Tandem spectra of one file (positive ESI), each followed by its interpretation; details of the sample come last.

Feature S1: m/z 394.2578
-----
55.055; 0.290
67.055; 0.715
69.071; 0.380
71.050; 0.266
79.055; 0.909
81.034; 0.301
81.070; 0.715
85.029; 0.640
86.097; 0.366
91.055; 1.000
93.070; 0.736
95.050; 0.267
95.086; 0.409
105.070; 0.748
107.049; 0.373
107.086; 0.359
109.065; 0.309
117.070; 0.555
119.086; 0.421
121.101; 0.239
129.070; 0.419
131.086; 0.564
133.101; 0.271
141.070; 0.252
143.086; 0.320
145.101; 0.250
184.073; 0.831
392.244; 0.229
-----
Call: Formula candidates: C22H36NO5+, score 0.87. Assuming C22H36NO5+: main product ions: 145.101 C11H13+, 143.086 C11H11+, 141.070 C11H9+, 133.101 C10H13+, 131.086 C10H11+, 129.070 C10H9+, 121.101 C9H13+, 119.086 C9H11+, 117.070 C9H9+, 109.065 C7H9O+, 107.086 C8H11+, 107.049 C7H7O+, 105.070 C8H9+, 95.086 C7H11+, 95.050 C6H7O+, 93.070 C7H9+, 91.055 C7H7+, 86.097 C5H12N+, 85.029 C4H5O2+, 81.070 C6H9+, 81.034 C5H5O+, 79.055 C6H7+, 71.050 C4H7O+, 69.071 C5H9+, 67.055 C5H7+, 55.055 C4H7+. tR 2.7 min.

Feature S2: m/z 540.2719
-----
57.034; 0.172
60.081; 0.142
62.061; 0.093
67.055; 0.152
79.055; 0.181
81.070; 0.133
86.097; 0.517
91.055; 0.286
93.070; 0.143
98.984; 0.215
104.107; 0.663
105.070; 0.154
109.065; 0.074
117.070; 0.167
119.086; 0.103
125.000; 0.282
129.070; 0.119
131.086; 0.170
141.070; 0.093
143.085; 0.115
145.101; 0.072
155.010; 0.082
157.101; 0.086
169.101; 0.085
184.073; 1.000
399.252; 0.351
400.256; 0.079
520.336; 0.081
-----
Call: Formula candidates: C27H43NO8P+, score 0.74. If right, neutral C27H42NO8P, [M+H]+. Assuming C27H43NO8P+: main product ions: 184.073 C5H15NO4P+, 169.101 C13H13+, 157.101 C12H13+, 155.010 C3H8O5P+, 145.101 C11H13+, 143.085 C11H11+, 141.070 C11H9+, 131.086 C10H11+, 129.070 C10H9+, 125.000 C2H6O4P+, 119.086 C9H11+, 117.070 C9H9+, 109.065 C7H9O+, 105.070 C8H9+, 104.107 C5H14NO+, 98.984 H4O4P+, 93.070 C7H9+, 91.055 C7H7+, 86.097 C5H12N+, 81.070 C6H9+, 79.055 C6H7+, 67.055 C5H7+, 62.061 C2H8NO+, 60.081 C3H10N+, 57.034 C3H5O+. tR 2.6 min.

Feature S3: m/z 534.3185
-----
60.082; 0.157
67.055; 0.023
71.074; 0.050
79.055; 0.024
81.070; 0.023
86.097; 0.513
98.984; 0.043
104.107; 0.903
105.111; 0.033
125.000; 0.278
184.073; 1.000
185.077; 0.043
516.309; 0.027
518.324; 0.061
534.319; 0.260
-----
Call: Probably PC 18:2, C26H48NO8P, as [M+H]+. tR 2.7 min.
Peak formulas, by exact mass: 534.319 = precursor; 184.073 = C5H15NO4P+; 125.000 = C2H6O4P+; 104.107 = C5H14NO+; 98.984 = H4O4P+; 86.097 = C5H12N+; 60.082 = C3H10N+

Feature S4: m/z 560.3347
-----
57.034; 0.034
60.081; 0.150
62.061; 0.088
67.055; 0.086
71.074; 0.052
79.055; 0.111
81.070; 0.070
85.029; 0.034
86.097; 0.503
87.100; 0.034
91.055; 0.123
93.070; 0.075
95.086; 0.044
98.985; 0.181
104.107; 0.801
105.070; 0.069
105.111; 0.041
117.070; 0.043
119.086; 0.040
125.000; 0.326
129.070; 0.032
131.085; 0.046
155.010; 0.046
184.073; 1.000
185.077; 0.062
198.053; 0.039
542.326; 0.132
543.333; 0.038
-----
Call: Likely formula C28H50NO8P ([M+H]+, ion C28H51NO8P+). Class: Glycerophospholipids. tR 2.7 min.
Peak formulas, by exact mass: 542.326 = C28H49NO7P+; 184.073 = C5H15NO4P+; 155.010 = C3H8O5P+; 131.085 = C10H11+; 125.000 = C2H6O4P+; 117.070 = C9H9+; 105.070 = C8H9+; 104.107 = C5H14NO+; 98.985 = H4O4P+; 95.086 = C7H11+; 93.070 = C7H9+; 91.055 = C7H7+; 86.097 = C5H12N+; 81.070 = C6H9+; 79.055 = C6H7+; 67.055 = C5H7+; 62.061 = C2H8NO+; 60.081 = C3H10N+

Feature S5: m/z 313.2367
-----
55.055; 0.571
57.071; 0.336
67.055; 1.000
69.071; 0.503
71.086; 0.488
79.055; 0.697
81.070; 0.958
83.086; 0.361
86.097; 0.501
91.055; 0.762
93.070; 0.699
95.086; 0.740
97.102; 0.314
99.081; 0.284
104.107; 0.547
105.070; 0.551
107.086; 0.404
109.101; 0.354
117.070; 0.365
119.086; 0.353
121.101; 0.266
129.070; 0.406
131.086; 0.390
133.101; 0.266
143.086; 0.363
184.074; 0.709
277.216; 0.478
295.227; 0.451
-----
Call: Mass differences fit H2O to 295.227, 2 H2O to 277.216. By mass alone: 121.101 C9H13+, 109.101 C8H13+, 107.086 C8H11+, 105.070 C8H9+, 104.107 C5H14NO+, 99.081 C6H11O+, 97.102 C7H13+, 95.086 C7H11+, 93.070 C7H9+, 91.055 C7H7+, 86.097 C5H12N+, 83.086 C6H11+, 81.070 C6H9+, 79.055 C6H7+, 71.086 C5H11+, 69.071 C5H9+, 67.055 C5H7+, 57.071 C4H9+, 55.055 C4H7+. Commonly read as 104.107 (choline), 91.055 (benzyl or tropylium), though other structures fit. tR 2.7 min.

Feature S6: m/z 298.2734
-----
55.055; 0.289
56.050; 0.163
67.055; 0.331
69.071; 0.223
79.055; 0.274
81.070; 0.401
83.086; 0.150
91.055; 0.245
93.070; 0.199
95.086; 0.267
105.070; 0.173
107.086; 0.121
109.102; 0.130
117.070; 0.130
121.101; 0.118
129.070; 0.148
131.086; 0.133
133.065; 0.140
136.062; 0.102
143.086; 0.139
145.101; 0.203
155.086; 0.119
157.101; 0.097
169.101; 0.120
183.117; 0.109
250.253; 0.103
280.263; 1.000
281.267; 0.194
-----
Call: Tentatively the lipid SPB 18:2;O2 (C18H35NO2, [M+H]+). tR 2.7 min.
Peak formulas, by exact mass: 280.263 = C18H34NO+; 250.253 = C17H32N+; 145.101 = C11H13+; 131.086 = C10H11+; 121.101 = C9H13+; 117.070 = C9H9+; 109.102 = C8H13+; 107.086 = C8H11+; 105.070 = C8H9+; 95.086 = C7H11+; 93.070 = C7H9+; 91.055 = C7H7+; 83.086 = C6H11+; 81.070 = C6H9+; 79.055 = C6H7+; 69.071 = C5H9+; 67.055 = C5H7+; 56.050 = C3H6N+; 55.055 = C4H7+

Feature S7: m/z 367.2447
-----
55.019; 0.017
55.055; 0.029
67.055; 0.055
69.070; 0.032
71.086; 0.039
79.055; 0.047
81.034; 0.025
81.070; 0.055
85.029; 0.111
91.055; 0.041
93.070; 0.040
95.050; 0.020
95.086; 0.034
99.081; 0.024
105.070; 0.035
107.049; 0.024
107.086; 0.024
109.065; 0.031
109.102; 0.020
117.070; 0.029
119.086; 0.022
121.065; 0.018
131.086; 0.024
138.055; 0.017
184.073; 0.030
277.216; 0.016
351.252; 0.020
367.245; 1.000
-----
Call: By mass alone: 131.086 C10H11+, 119.086 C9H11+, 117.070 C9H9+, 109.102 C8H13+, 107.086 C8H11+, 107.049 C7H7O+, 105.070 C8H9+, 99.081 C6H11O+, 95.086 C7H11+, 95.050 C6H7O+, 93.070 C7H9+, 91.055 C7H7+, 85.029 C4H5O2+, 81.070 C6H9+, 81.034 C5H5O+, 79.055 C6H7+, 71.086 C5H11+, 69.070 C5H9+, 67.055 C5H7+, 55.055 C4H7+, 55.019 C3H3O+. Commonly read as 91.055 (benzyl or tropylium), though other structures fit. tR 2.7 min.

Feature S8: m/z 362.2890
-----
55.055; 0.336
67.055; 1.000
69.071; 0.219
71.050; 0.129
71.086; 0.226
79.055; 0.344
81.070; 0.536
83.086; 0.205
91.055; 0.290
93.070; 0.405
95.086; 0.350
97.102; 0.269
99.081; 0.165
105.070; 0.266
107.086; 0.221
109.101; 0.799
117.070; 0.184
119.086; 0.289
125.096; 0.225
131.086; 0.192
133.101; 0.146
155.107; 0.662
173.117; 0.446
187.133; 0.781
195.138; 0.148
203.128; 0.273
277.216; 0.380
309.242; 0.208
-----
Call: Likely formula C19H36O5 ([M+NH4]+, ion C19H40NO5+). Class: Fatty Acyls. tR 2.7 min.
Peak formulas, by exact mass: 309.242 = C19H33O3+; 277.216 = C18H29O2+; 203.128 = C10H19O4+; 195.138 = C12H19O2+; 187.133 = C10H19O3+; 173.117 = C9H17O3+; 155.107 = C9H15O2+; 133.101 = C10H13+; 131.086 = C10H11+; 125.096 = C8H13O+; 119.086 = C9H11+; 117.070 = C9H9+; 109.101 = C8H13+; 107.086 = C8H11+; 105.070 = C8H9+; 99.081 = C6H11O+; 97.102 = C7H13+; 95.086 = C7H11+; 93.070 = C7H9+; 91.055 = C7H7+; 83.086 = C6H11+; 81.070 = C6H9+; 79.055 = C6H7+; 71.086 = C5H11+; 71.050 = C4H7O+; 69.071 = C5H9+; 67.055 = C5H7+; 55.055 = C4H7+

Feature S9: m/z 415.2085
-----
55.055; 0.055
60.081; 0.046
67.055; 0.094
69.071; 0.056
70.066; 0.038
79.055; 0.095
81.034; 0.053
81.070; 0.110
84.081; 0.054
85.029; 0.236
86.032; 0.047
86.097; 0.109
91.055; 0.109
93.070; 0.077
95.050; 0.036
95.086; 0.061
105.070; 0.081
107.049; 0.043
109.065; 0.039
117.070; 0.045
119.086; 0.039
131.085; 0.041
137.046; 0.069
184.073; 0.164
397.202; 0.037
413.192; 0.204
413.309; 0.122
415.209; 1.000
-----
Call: By mass alone: 131.085 C10H11+, 119.086 C9H11+, 117.070 C9H9+, 109.065 C7H9O+, 107.049 C7H7O+, 105.070 C8H9+, 95.086 C7H11+, 95.050 C6H7O+, 93.070 C7H9+, 91.055 C7H7+, 86.097 C5H12N+, 85.029 C4H5O2+, 84.081 C5H10N+, 81.070 C6H9+, 81.034 C5H5O+, 79.055 C6H7+, 70.066 C4H8N+, 69.071 C5H9+, 67.055 C5H7+, 60.081 C3H10N+, 55.055 C4H7+. Commonly read as 91.055 (benzyl or tropylium), 85.029 (the acylcarnitine marker), 84.081 (lysine or pipecolate immonium), though other structures fit. Formula candidates: C19H31N2O8+, score 0.18. tR 2.6 min.

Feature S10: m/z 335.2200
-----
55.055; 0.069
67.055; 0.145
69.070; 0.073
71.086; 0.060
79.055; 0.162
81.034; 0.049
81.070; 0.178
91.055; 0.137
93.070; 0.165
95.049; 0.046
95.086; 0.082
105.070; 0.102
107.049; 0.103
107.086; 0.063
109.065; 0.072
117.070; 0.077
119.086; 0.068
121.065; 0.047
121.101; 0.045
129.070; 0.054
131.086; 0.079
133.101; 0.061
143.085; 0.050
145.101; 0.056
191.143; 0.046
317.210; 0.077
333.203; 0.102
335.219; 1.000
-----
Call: Mass differences fit H2O to 317.210. By mass alone: 145.101 C11H13+, 143.085 C11H11+, 133.101 C10H13+, 131.086 C10H11+, 129.070 C10H9+, 121.101 C9H13+, 119.086 C9H11+, 117.070 C9H9+, 109.065 C7H9O+, 107.086 C8H11+, 107.049 C7H7O+, 105.070 C8H9+, 95.086 C7H11+, 95.049 C6H7O+, 93.070 C7H9+, 91.055 C7H7+, 81.070 C6H9+, 81.034 C5H5O+, 79.055 C6H7+, 71.086 C5H11+, 69.070 C5H9+, 67.055 C5H7+, 55.055 C4H7+. Commonly read as 91.055 (benzyl or tropylium), though other structures fit. tR 2.7 min.

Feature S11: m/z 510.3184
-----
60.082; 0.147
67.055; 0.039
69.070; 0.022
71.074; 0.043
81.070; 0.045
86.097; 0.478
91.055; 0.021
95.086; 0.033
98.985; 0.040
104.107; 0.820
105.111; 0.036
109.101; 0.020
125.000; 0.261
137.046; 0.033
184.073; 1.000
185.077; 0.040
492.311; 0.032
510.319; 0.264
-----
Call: Tentatively the lipid LPC 16:1;O (C24H48NO8P, [M+H]+). tR 2.7 min.
Peak formulas, by exact mass: 510.319 = precursor; 184.073 = C5H15NO4P+; 125.000 = C2H6O4P+; 104.107 = C5H14NO+; 98.985 = H4O4P+; 86.097 = C5H12N+; 81.070 = C6H9+; 60.082 = C3H10N+

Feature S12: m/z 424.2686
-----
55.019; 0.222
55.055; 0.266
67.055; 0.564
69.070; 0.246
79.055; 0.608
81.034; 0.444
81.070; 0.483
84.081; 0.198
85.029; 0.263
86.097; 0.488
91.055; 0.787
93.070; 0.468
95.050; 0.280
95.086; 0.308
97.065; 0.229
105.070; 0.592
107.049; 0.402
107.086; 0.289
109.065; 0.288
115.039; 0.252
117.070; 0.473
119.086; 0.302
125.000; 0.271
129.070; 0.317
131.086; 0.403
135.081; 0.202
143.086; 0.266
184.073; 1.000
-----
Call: Formula candidates: C23H38NO6+, score 0.85. Assuming C23H38NO6+: fragments: 143.086 C11H11+, 135.081 C9H11O+, 131.086 C10H11+, 129.070 C10H9+, 119.086 C9H11+, 117.070 C9H9+, 115.039 C5H7O3+, 109.065 C7H9O+, 107.086 C8H11+, 107.049 C7H7O+, 105.070 C8H9+, 97.065 C6H9O+, 95.086 C7H11+, 95.050 C6H7O+, 93.070 C7H9+, 91.055 C7H7+, 85.029 C4H5O2+, 81.070 C6H9+, 81.034 C5H5O+, 79.055 C6H7+, 69.070 C5H9+, 67.055 C5H7+, 55.055 C4H7+, 55.019 C3H3O+. tR 2.7 min.

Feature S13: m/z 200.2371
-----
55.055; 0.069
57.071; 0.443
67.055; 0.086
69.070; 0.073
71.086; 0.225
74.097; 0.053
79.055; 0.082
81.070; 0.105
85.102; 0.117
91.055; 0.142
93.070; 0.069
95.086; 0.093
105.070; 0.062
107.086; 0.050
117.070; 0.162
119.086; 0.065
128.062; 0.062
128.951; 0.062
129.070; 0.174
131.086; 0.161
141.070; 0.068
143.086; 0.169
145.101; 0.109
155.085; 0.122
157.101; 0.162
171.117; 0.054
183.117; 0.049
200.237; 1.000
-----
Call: The ion is C13H30N+. tR 2.7 min.

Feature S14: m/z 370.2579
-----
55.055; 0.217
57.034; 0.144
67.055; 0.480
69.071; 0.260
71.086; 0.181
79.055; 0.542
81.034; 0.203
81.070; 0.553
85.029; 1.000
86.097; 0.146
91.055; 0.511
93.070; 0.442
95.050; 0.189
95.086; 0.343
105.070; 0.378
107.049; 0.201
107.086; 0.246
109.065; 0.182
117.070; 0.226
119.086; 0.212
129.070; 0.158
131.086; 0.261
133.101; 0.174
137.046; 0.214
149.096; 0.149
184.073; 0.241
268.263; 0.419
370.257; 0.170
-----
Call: Tentatively the lipid CAR 13:2;O (C20H35NO5, [M+H]+). A better scan would help confirm this. tR 2.7 min.
Peak formulas, by exact mass: 370.257 = precursor; 268.263 = C17H34NO+; 184.073 = C9H12O4+•; 149.096 = C10H13O+; 133.101 = C10H13+; 131.086 = C10H11+; 129.070 = C10H9+; 119.086 = C9H11+; 117.070 = C9H9+; 109.065 = C7H9O+; 107.086 = C8H11+; 107.049 = C7H7O+; 105.070 = C8H9+; 95.086 = C7H11+; 95.050 = C6H7O+; 93.070 = C7H9+; 91.055 = C7H7+; 86.097 = C5H12N+; 85.029 = C4H5O2+; 81.070 = C6H9+; 81.034 = C5H5O+; 79.055 = C6H7+; 71.086 = C5H11+; 69.071 = C5H9+; 67.055 = C5H7+; 57.034 = C3H5O+; 55.055 = C4H7+

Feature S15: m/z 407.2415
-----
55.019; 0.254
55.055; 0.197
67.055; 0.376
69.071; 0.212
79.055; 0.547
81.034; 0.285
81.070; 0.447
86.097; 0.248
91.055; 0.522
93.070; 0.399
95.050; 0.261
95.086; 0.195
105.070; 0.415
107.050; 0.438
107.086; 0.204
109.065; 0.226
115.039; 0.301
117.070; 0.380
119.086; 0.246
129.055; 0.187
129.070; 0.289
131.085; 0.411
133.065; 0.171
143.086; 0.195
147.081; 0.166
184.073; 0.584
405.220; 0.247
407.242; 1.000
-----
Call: By mass alone: 143.086 C11H11+, 131.085 C10H11+, 129.070 C10H9+, 129.055 C6H9O3+, 119.086 C9H11+, 117.070 C9H9+, 115.039 C5H7O3+, 107.086 C8H11+, 107.050 C7H7O+, 105.070 C8H9+, 95.086 C7H11+, 95.050 C6H7O+, 93.070 C7H9+, 91.055 C7H7+, 86.097 C5H12N+, 81.070 C6H9+, 81.034 C5H5O+, 79.055 C6H7+, 69.071 C5H9+, 67.055 C5H7+, 55.055 C4H7+, 55.019 C3H3O+. Commonly read as 91.055 (benzyl or tropylium), though other structures fit. tR 2.7 min.

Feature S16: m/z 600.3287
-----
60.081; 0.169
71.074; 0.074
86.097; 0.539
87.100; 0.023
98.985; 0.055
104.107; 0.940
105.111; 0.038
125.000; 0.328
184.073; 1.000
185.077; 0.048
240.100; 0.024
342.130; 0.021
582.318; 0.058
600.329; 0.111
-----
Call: Likely formula C30H50NO9P ([M+H]+, ion C30H51NO9P+). Class: Glycerophospholipids. tR 2.7 min.
Peak formulas, by exact mass: 600.329 = precursor; 582.318 = C30H49NO8P+; 184.073 = C5H15NO4P+; 125.000 = C2H6O4P+; 104.107 = C5H14NO+; 98.985 = H4O4P+; 86.097 = C5H12N+; 60.081 = C3H10N+

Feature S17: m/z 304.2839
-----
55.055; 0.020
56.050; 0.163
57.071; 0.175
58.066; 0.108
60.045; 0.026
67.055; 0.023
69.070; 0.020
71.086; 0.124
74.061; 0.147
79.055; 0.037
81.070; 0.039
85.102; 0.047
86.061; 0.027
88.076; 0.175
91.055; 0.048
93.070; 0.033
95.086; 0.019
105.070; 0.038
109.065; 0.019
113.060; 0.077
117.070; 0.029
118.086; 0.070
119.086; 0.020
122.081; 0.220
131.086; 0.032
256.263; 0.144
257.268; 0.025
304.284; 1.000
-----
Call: Likely formula C17H37NO3 ([M+H]+, ion C17H38NO3+). tR 2.7 min.
Peak formulas, by exact mass: 304.284 = precursor; 256.263 = C16H34NO+; 122.081 = C4H12NO3+; 119.086 = C9H11+; 118.086 = C5H12NO2+; 113.060 = C6H9O2+; 109.065 = C7H9O+; 105.070 = C8H9+; 95.086 = C7H11+; 93.070 = C7H9+; 91.055 = C7H7+; 88.076 = C4H10NO+; 86.061 = C4H8NO+; 85.102 = C6H13+; 81.070 = C6H9+; 79.055 = C6H7+; 74.061 = C3H8NO+; 71.086 = C5H11+; 69.070 = C5H9+; 67.055 = C5H7+; 60.045 = C2H6NO+; 58.066 = C3H8N+; 57.071 = C4H9+; 56.050 = C3H6N+; 55.055 = C4H7+
Candidates for C17H37NO3 [M+H]+, with the chance of each: N,N-bis(2-hydroxyethyl)tridecan-1-amine oxide, CCCCCCCCCCCCC[N+]([O-])(CCO)CCO: 53%; not listed: 47%

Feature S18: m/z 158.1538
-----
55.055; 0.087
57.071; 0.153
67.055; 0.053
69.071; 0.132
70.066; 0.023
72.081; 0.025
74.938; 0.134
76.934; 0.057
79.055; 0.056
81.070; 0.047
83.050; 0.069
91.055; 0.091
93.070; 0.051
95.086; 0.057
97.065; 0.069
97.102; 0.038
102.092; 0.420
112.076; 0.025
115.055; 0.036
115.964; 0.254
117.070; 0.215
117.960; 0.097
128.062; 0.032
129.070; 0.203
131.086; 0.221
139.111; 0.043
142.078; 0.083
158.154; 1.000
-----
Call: Likely formula C9H19NO ([M+H]+, ion C9H20NO+). tR 2.7 min.

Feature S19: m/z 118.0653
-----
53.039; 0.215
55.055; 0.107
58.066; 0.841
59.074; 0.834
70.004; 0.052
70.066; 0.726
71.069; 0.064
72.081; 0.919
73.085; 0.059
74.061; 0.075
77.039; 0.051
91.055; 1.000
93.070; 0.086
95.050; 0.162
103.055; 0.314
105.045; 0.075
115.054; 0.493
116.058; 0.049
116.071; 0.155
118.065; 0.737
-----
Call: The ion is C8H8N+. tR 2.7 min.

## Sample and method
Source: Mus musculus
Acquired on: Q Exactive
Sample metadata: latitude and longitude as deposited: 35.19 N, 97.44 W; material: heart slices; method: C8 column, positive mode, Q Exactive; extract: methanol-water (1:1)
Project: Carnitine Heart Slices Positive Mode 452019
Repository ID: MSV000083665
